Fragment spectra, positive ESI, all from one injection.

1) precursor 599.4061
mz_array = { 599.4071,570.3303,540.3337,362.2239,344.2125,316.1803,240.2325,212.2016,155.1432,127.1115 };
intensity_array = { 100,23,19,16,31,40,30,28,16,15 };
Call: Precursor loses C3H9N to 540.3337. Small ions: 155.1432 C10H19O+, 127.1115 C8H15O+. tR 18.0 min.

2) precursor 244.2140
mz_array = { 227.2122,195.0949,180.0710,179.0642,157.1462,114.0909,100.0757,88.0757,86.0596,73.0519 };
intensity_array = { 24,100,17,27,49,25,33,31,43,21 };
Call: No annotation. tR 18.2 min.

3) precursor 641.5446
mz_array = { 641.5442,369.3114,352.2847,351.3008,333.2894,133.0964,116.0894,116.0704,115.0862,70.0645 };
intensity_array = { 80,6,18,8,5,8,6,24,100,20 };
ion = ["C37H73N2O6+ precursor","C21H41N2O3+","C21H38NO3+","C21H39N2O2+","C21H37N2O+","C5H13N2O2+","","C5H10NO2+","C5H11N2O+","C4H8N+"]
Call: C37H73N2O6+; most likely C37H72N2O6 as [M+H]+. No structure assigned. Estimated probability 0.83. tR 18.1 min.

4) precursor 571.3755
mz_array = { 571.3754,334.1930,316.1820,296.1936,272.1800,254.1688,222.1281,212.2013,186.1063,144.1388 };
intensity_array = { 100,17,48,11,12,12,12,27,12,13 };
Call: No confident match or formula. tR 17.4 min.

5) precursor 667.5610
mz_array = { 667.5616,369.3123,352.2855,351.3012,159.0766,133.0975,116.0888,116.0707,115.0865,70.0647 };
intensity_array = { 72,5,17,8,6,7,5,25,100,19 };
ion = ["C39H75N2O6+ precursor","","C21H38NO3+","C21H39N2O2+","C6H11N2O3+","C5H13N2O2+","","C5H10NO2+","C5H11N2O+","C4H8N+"]
Call: C39H75N2O6+; most likely C39H74N2O6 as [M+H]+. No structure assigned. Likely class: Carboxylic acids and derivatives. Estimated probability 0.88. tR 18.2 min.
Possible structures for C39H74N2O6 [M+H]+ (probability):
  CCCCCCC=CCCCCCCCC(O)CC(=O)OC(CCCCCCCCCCCCC)CC(=O)NC(CCCN)C(=O)O (in silico) 11%
  something else 89%

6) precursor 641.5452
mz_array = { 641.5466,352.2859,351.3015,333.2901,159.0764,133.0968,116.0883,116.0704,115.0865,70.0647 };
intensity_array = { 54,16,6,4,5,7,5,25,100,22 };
ion = ["C37H73N2O6+ precursor","C24H36N2+•","C21H39N2O2+","C21H37N2O+","C6H11N2O3+","C5H13N2O2+","","C5H10NO2+","C5H11N2O+","C4H8N+"]
Call: C37H73N2O6+; most likely C37H72N2O6 as [M+H]+. No structure assigned. Estimated probability 0.83. tR 18.4 min.

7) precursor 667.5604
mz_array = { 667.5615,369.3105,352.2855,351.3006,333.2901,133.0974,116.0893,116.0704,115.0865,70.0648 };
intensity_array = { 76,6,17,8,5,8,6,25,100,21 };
ion = ["C39H75N2O6+ precursor","C21H41N2O3+","C21H38NO3+","C21H39N2O2+","C21H37N2O+","C5H13N2O2+","","C5H10NO2+","C5H11N2O+","C4H8N+"]
Call: C39H75N2O6+; most likely C39H74N2O6 as [M+H]+. No structure assigned. Estimated probability 0.88. tR 18.2 min.
Possible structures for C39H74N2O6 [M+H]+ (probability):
  CCCCCCC=CCCCCCCCC(O)CC(=O)OC(CCCCCCCCCCCCC)CC(=O)NC(CCCN)C(=O)O (in silico) 11%
  something else 89%

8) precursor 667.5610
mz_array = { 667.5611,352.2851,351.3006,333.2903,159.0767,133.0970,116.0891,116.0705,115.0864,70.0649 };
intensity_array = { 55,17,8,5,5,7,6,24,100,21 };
ion = ["C39H75N2O6+ precursor","C21H38NO3+","C21H39N2O2+","C21H37N2O+","C6H11N2O3+","C5H13N2O2+","","C5H10NO2+","C5H11N2O+","C4H8N+"]
Call: C39H75N2O6+; most likely C39H74N2O6 as [M+H]+. No structure assigned. Likely class: Carboxylic acids and derivatives. Estimated probability 0.88. tR 18.2 min.
Possible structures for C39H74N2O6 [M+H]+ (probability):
  CCCCCCC=CCCCCCCCC(O)CC(=O)OC(CCCCCCCCCCCCC)CC(=O)NC(CCCN)C(=O)O (in silico) 11%
  something else 89%

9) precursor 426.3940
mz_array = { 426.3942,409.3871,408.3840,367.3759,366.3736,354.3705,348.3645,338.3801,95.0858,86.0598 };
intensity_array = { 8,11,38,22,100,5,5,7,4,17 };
ion = ["C26H52NO3+ precursor","","C26H50NO2+ (H2O lost)","","C24H48NO+ (C2H4O2 lost)","","","","C7H11+","C4H8NO+"]
Call: C26H52NO3+; most likely C26H51NO3 as [M+H]+. No structure assigned. Estimated probability 0.86. tR 18.6 min.
Possible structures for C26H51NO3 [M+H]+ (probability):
  CCCCCCCCCCCCCCCCCCCCCC(=O)C(CO)NC(C)=O (in silico) 12%
  something else 88%

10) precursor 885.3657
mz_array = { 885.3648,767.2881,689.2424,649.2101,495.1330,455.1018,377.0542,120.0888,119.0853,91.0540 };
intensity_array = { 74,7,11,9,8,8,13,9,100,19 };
ion = ["C53H59O8P2+ precursor","C44H49O8P2+","","C35H39O8P2+","C23H29O8P2+","C20H25O8P2+","C14H19O8P2+","","C9H11+","C7H7+"]
Call: [M+H]+ of C53H58O8P2; best candidate, uncertain: CC(C)(c1ccccc1)c1ccc(OP2(=O)OCC3(CO2)COP(=O)(Oc2ccc(C(C)(C)c4ccccc4)cc2C(C)(C)c2ccccc2)OC3)c(C(C)(C)c2ccccc2)c1. This scan alone may not settle the call. Estimated probability 0.52. tR 17.9 min.
Possible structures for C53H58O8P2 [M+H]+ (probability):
  CC(C)(c1ccccc1)c1ccc(OP2(=O)OCC3(CO2)COP(=O)(Oc2ccc(C(C)(C)c4ccccc4)cc2C(C)(C)c2ccccc2)OC3)c(C(C)(C)c2ccccc2)c1 52%
  something else 48%

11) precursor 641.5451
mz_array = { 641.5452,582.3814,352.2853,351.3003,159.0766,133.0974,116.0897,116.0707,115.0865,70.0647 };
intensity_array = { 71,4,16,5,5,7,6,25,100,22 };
ion = ["C37H73N2O6+ precursor","","C21H38NO3+","C21H39N2O2+","C6H11N2O3+","C5H13N2O2+","","C5H10NO2+","C5H11N2O+","C4H8N+"]
Call: C37H73N2O6+; most likely C37H72N2O6 as [M+H]+. No structure assigned. Estimated probability 0.83. tR 18.4 min.

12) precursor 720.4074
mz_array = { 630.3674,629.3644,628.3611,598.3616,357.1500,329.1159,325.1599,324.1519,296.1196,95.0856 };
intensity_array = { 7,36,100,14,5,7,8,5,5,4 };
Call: Formula candidates: C34H62N3O11S+ 0.13. tR 18.6 min.

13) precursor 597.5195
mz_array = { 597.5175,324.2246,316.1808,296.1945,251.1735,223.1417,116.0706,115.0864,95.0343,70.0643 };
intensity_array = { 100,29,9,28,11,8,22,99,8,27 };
ion = ["C35H69N2O5+ precursor","","","","","","C5H10NO2+","C5H11N2O+","C2H7O4+","C4H8N+"]
Call: [M+H]+ of C35H68N2O5; a weak lead is 5-amino-2-(9-dodecanoyloxyoctadecanoylamino)pentanoic acid, CCCCCCCCCCCC(=O)OC(CCCCCCCCC)CCCCCCCC(=O)NC(CCCN)C(=O)O or something close to it. Likely class: Carboxylic acids and derivatives. Estimated probability 0.52. tR 18.1 min.
Possible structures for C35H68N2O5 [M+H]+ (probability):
  NAOrn 14:0/16:0, CCCCCCCCCCCCCC(=O)OC(CCCCCCCC)CCCCCCC(=O)NC(CCCN)C(=O)O 8%
  5-amino-2-(9-decanoyloxyicosanoylamino)pentanoic acid, CCCCCCCCCCCC(CCCCCCCC(=O)NC(CCCN)C(=O)O)OC(=O)CCCCCCCCC 4%
  5-amino-2-(9-undecanoyloxynonadecanoylamino)pentanoic acid, CCCCCCCCCCC(=O)OC(CCCCCCCCCC)CCCCCCCC(=O)NC(CCCN)C(=O)O 3%
  5-amino-2-(9-dodecanoyloxyoctadecanoylamino)pentanoic acid, CCCCCCCCCCCC(=O)OC(CCCCCCCCC)CCCCCCCC(=O)NC(CCCN)C(=O)O 3%
  something else 82%

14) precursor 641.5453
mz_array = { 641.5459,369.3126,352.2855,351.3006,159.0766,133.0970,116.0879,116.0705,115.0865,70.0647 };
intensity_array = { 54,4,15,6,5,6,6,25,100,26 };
ion = ["C37H73N2O6+ precursor","","C21H38NO3+","C21H39N2O2+","C6H11N2O3+","C5H13N2O2+","","C5H10NO2+","C5H11N2O+","C4H8N+"]
Call: C37H73N2O6+; most likely C37H72N2O6 as [M+H]+. No structure assigned. Likely class: Carboxylic acids and derivatives. Estimated probability 0.83. tR 18.4 min.

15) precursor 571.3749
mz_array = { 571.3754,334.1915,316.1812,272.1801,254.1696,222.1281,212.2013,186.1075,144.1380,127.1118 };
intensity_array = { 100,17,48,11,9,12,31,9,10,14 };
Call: Small ions: 144.1380 C8H18NO+, 127.1118 C8H15O+. tR 17.9 min.

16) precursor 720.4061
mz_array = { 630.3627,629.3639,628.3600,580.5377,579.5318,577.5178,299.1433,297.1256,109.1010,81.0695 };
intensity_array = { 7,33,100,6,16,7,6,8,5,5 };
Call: Small ions: 81.0695 C6H9+. Formula candidates: C35H63NO12P+ 0.42. tR 18.1 min.

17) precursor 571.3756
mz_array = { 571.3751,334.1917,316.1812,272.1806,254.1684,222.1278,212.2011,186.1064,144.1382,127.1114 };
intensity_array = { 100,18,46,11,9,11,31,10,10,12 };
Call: Small ions: 144.1382 C8H18NO+, 127.1114 C8H15O+. tR 17.9 min.

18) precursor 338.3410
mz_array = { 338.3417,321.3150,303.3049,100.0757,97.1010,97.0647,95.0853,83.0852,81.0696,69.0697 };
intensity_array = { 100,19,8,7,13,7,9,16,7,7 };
ion = ["C22H44NO+ precursor","C22H41O+ (NH3 lost)","C22H39+ (H2O + NH3 lost)","C5H10NO+","C7H13+","C6H9O+","C7H11+","C6H11+","C6H9+","C5H9+"]
Call: C22H44NO+; most likely C22H43NO as [M+H]+. No structure assigned. Estimated probability 0.96. tR 17.8 min.

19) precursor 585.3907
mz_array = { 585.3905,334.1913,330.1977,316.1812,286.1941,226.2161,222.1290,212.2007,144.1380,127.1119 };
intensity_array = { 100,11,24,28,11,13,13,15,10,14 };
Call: Small ions: 144.1380 C8H18NO+, 127.1119 C8H15O+. tR 17.4 min.

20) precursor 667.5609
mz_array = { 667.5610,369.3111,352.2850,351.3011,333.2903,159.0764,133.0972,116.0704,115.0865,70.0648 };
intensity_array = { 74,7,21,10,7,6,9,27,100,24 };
ion = ["C39H75N2O6+ precursor","C21H41N2O3+","C21H38NO3+","C21H39N2O2+","C21H37N2O+","C6H11N2O3+","C5H13N2O2+","C5H10NO2+","C5H11N2O+","C4H8N+"]
Call: C39H75N2O6+; most likely C39H74N2O6 as [M+H]+. No structure assigned. Estimated probability 0.88. tR 18.4 min.
Possible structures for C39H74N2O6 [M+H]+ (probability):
  CCCCCCC=CCCCCCCCC(O)CC(=O)OC(CCCCCCCCCCCCC)CC(=O)NC(CCCN)C(=O)O (in silico) 11%
  something else 89%

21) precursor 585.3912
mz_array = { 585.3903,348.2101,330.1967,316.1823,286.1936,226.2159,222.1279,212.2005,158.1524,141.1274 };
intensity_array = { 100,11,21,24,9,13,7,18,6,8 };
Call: Small ions: 141.1274 C9H17O+. tR 17.5 min.

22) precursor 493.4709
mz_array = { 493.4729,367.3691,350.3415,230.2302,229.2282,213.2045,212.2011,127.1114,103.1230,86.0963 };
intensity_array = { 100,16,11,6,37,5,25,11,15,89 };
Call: Small ions: 127.1114 C8H15O+, 103.1230 C5H15N2+, 86.0963 C5H12N+. Possible markers: 86.0963 (leucine or isoleucine immonium). tR 17.7 min.

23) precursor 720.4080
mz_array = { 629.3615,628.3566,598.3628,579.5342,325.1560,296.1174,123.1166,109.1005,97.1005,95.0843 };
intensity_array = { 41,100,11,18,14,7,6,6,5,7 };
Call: Small ions: 123.1166 C9H15+, 97.1005 C7H13+. tR 18.0 min.

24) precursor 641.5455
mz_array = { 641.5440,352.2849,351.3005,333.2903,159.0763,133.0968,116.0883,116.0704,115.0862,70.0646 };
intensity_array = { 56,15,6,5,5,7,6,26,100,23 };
ion = ["C37H73N2O6+ precursor","C21H38NO3+","C21H39N2O2+","C21H37N2O+","C6H11N2O3+","C5H13N2O2+","","C5H10NO2+","C5H11N2O+","C4H8N+"]
Call: C37H73N2O6+; most likely C37H72N2O6 as [M+H]+. No structure assigned. Estimated probability 0.83. tR 18.1 min.

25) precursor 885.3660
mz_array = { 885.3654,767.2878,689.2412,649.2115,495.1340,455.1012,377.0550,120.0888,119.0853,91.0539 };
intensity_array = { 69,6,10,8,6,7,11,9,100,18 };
ion = ["C53H59O8P2+ precursor","C44H49O8P2+","C38H43O8P2+","","","C20H25O8P2+","C14H19O8P2+","","C9H11+","C7H7+"]
Call: [M+H]+ of C53H58O8P2; best candidate, uncertain: CC(C)(c1ccccc1)c1ccc(OP2(=O)OCC3(CO2)COP(=O)(Oc2ccc(C(C)(C)c4ccccc4)cc2C(C)(C)c2ccccc2)OC3)c(C(C)(C)c2ccccc2)c1. This scan alone may not settle the call. Estimated probability 0.52. tR 17.9 min.
Possible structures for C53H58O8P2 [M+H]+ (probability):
  CC(C)(c1ccccc1)c1ccc(OP2(=O)OCC3(CO2)COP(=O)(Oc2ccc(C(C)(C)c4ccccc4)cc2C(C)(C)c2ccccc2)OC3)c(C(C)(C)c2ccccc2)c1 52%
  something else 48%

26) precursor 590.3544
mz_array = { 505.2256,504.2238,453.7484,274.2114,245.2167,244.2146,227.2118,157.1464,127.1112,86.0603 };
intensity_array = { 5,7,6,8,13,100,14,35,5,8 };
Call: Small ions: 127.1112 C8H15O+, 86.0603 C4H8NO+. tR 18.5 min.

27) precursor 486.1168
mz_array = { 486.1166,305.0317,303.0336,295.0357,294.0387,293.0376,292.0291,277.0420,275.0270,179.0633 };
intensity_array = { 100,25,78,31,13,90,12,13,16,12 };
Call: Formula candidates: C19H24N3O10S+ 0.62. If right, neutral C19H23N3O10S, [M+H]+. Under C19H24N3O10S+: assigned ions: 303.0336 C11H11O10+, 293.0376 C16H9N2O2S+, 292.0291 C9H10NO10+, 277.0420 C16H9N2OS+, 179.0633 C9H11N2S+. tR 18.1 min.

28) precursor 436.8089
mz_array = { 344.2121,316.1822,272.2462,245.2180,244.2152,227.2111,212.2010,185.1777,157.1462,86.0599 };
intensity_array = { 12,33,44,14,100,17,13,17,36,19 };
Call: Small ions: 86.0599 C4H8NO+. tR 18.0 min.

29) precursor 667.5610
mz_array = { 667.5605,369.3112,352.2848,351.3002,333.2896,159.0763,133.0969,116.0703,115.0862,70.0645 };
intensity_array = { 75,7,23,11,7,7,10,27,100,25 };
ion = ["C39H75N2O6+ precursor","C21H41N2O3+","C21H38NO3+","C21H39N2O2+","C21H37N2O+","C6H11N2O3+","C5H13N2O2+","C5H10NO2+","C5H11N2O+","C4H8N+"]
Call: C39H75N2O6+; most likely C39H74N2O6 as [M+H]+. No structure assigned. Likely class: Carboxylic acids and derivatives. Estimated probability 0.88. tR 18.5 min.
Possible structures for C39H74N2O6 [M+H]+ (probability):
  CCCCCCC=CCCCCCCCC(O)CC(=O)OC(CCCCCCCCCCCCC)CC(=O)NC(CCCN)C(=O)O (in silico) 11%
  something else 89%

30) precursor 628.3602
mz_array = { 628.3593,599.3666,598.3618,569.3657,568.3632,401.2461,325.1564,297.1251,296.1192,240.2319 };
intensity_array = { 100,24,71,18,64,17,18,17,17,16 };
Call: Not annotated. tR 18.6 min.

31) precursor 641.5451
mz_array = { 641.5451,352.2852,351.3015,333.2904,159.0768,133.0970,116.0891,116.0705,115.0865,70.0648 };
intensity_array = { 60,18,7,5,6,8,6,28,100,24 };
ion = ["C37H73N2O6+ precursor","C21H38NO3+","C21H39N2O2+","C21H37N2O+","C6H11N2O3+","C5H13N2O2+","","C5H10NO2+","C5H11N2O+","C4H8N+"]
Call: C37H73N2O6+; most likely C37H72N2O6 as [M+H]+. No structure assigned. Estimated probability 0.83. tR 18.1 min.

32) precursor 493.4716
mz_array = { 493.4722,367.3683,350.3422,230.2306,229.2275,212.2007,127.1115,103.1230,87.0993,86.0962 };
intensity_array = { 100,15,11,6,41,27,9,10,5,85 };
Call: Formula candidates: C31H61N2O2+ 0.64. Under C31H61N2O2+: fragments: 367.3683 C23H47N2O+, 350.3422 C23H44NO+, 229.2275 C13H29N2O+, 212.2007 C13H26NO+, 127.1115 C8H15O+, 103.1230 C5H15N2+, 86.0962 C5H12N+. tR 17.7 min.

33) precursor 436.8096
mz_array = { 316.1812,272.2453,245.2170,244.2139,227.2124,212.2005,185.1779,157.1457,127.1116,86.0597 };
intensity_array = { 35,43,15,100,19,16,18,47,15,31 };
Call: Small ions: 127.1116 C8H15O+, 86.0597 C4H8NO+. tR 18.0 min.

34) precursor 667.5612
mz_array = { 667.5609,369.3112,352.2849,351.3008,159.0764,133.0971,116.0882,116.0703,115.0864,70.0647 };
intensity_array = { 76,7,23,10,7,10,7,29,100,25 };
ion = ["C39H75N2O6+ precursor","C21H41N2O3+","C21H38NO3+","C21H39N2O2+","C6H11N2O3+","C5H13N2O2+","","C5H10NO2+","C5H11N2O+","C4H8N+"]
Call: C39H75N2O6+; most likely C39H74N2O6 as [M+H]+. No structure assigned. Likely class: Carboxylic acids and derivatives. Estimated probability 0.88. tR 18.5 min.
Possible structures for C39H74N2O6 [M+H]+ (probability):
  CCCCCCC=CCCCCCCCC(O)CC(=O)OC(CCCCCCCCCCCCC)CC(=O)NC(CCCN)C(=O)O (in silico) 11%
  something else 89%

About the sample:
Organism: Burkholderia
Mass spectrometer: impact
Preparation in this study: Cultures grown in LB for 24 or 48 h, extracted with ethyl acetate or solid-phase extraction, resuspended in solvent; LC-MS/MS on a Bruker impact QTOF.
Extract: ethyl acetate
Strain: Burkholderia cenocepacia K56-2
Medium: LB
Study: Burkholderia trimethoprim LB
Tags: Burkholderia, Trimethoprim
MassIVE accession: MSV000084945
